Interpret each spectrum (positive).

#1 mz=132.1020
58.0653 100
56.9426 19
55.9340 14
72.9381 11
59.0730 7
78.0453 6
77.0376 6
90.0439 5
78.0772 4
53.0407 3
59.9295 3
Likely formula C6H13NO2 ([M+H]+, ion C6H14NO2+). It comes off at 0.9 min.
Peak assignments: 58.0653 C3H8N+ (C3H6O2 lost)

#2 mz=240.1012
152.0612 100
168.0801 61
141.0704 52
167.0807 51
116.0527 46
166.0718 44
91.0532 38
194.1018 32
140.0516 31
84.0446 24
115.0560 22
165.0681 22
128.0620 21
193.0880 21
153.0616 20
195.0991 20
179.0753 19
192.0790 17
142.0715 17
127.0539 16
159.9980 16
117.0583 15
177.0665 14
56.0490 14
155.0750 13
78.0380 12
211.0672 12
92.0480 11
Best ion formula, uncertain: C15H14NO2+. It comes off at 0.8 min.
Peak assignments: 56.0490 C3H6N+; 84.0446 C4H6NO+; 91.0532 C7H7+; 92.0480 C6H6N+; 127.0539 C10H7+; 141.0704 C11H9+ (C4H5NO2 lost); 165.0681 C13H9+ (C2H5NO2 lost); 168.0801 C12H10N+ (C3H4O2 lost); 192.0790 C14H10N+ (CH4O2 lost)

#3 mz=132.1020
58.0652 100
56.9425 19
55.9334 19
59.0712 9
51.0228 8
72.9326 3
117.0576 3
Likely formula C6H13NO2 ([M+H]+, ion C6H14NO2+). It comes off at 0.9 min.
Peak assignments: 51.0228 C4H3+ (C2H11NO2 lost); 58.0652 C3H8N+ (C3H6O2 lost)

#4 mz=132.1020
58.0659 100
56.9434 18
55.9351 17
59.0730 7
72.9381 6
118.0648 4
Likely formula C6H13NO2 ([M+H]+, ion C6H14NO2+). It comes off at 0.9 min.
Peak assignments: 58.0659 C3H8N+ (C3H6O2 lost)

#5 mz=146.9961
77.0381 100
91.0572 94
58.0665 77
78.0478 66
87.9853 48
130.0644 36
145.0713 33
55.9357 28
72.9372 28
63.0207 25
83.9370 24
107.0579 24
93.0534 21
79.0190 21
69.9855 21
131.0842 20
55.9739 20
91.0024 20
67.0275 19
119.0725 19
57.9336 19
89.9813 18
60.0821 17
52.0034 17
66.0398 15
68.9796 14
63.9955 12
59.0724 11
Likely inorganic or metal-containing ion. This scan alone may not settle the call. It comes off at 0.8 min.

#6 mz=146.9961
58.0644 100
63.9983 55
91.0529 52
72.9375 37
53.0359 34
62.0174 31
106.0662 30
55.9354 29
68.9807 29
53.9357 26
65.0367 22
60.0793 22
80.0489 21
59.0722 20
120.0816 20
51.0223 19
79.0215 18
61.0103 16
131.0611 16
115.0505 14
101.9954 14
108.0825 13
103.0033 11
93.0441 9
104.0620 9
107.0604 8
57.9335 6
Likely inorganic or metal-containing ion. This scan alone may not settle the call. It comes off at 0.8 min.

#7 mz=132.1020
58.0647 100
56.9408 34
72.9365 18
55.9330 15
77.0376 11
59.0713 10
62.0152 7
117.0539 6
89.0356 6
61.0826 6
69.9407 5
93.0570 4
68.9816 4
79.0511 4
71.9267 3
Likely formula C6H13NO2 ([M+H]+, ion C6H14NO2+). It comes off at 0.9 min.
Peak assignments: 58.0647 C3H8N+ (C3H6O2 lost)

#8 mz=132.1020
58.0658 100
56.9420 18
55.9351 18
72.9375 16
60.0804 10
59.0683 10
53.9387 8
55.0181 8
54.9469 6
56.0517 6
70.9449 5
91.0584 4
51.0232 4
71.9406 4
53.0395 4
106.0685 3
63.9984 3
Likely formula C6H13NO2 ([M+H]+, ion C6H14NO2+). It comes off at 0.8 min.
Peak assignments: 51.0232 C4H3+ (C2H11NO2 lost); 55.0181 C3H3O+ (C3H11NO lost); 58.0658 C3H8N+ (C3H6O2 lost); 60.0804 C3H10N+ (C3H4O2 lost)

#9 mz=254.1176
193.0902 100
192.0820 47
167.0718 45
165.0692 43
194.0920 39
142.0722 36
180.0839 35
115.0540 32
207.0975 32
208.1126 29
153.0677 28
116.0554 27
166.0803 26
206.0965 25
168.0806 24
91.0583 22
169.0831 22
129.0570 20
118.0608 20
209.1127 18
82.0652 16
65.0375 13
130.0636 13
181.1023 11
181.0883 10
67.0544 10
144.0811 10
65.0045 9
The ion is C16H16NO2+. This scan alone may not settle the call. It comes off at 0.9 min.

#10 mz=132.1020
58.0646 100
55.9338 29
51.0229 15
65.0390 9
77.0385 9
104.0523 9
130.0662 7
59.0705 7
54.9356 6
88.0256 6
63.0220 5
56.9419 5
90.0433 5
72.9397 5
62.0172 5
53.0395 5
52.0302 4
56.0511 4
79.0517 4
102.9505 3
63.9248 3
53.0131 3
Likely formula C6H13NO2 ([M+H]+, ion C6H14NO2+). It comes off at 0.8 min.
Peak assignments: 51.0229 C4H3+ (C2H11NO2 lost); 53.0395 C4H5+ (C2H9NO2 lost); 58.0646 C3H8N+ (C3H6O2 lost); 63.0220 C5H3+ (CH11NO2 lost); 65.0390 C5H5+ (CH9NO2 lost)

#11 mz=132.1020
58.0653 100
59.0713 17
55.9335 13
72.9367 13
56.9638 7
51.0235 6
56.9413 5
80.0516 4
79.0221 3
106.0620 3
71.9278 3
Likely formula C6H13NO2 ([M+H]+, ion C6H14NO2+). Likely class: Carboxylic acids and derivatives. It comes off at 0.8 min.
Peak assignments: 51.0235 C4H3+ (C2H11NO2 lost); 58.0653 C3H8N+ (C3H6O2 lost)

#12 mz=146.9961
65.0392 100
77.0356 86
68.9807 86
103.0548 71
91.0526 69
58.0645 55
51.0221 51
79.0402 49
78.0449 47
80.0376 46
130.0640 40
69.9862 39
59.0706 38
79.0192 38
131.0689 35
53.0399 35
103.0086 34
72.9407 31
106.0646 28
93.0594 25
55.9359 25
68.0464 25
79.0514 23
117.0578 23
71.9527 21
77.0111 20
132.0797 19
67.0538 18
Likely inorganic or metal-containing ion. This scan alone may not settle the call. It comes off at 0.9 min.

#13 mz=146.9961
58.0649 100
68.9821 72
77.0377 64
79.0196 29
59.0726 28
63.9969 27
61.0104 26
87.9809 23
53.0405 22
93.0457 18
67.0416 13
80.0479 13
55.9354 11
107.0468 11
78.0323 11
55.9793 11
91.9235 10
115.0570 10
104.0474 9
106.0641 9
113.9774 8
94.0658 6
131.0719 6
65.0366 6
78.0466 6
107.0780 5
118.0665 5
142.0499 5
Likely inorganic or metal-containing ion. This scan alone may not settle the call. It comes off at 0.8 min.

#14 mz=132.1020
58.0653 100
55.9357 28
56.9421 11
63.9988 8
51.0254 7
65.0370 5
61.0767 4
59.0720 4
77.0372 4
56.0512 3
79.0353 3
Likely formula C6H13NO2 ([M+H]+, ion C6H14NO2+). It comes off at 0.9 min.
Peak assignments: 58.0653 C3H8N+ (C3H6O2 lost); 65.0370 C5H5+ (CH9NO2 lost)

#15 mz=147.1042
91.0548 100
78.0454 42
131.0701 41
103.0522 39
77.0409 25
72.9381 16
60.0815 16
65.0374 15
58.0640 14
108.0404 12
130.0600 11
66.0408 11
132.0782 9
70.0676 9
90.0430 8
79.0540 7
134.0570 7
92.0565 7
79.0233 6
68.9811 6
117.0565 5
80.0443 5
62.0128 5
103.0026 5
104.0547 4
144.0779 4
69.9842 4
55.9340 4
Fragments with one fitting formula: 91.0548 C7H7+. Often a marker: 91.0548 (benzyl or tropylium); isomers are possible. No formula scored well. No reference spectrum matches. It comes off at 0.8 min.

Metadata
Source given for the study: Marine sponges, algae and tunicates
Study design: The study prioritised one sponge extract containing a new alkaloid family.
Sample metadata: method: UPLC-QTOF MS/MS, Agilent 6545; material: marine sponge n-BuOH extract; extract: n-BuOH partition of EtOH extract
Data set: Marine Specimens Lab
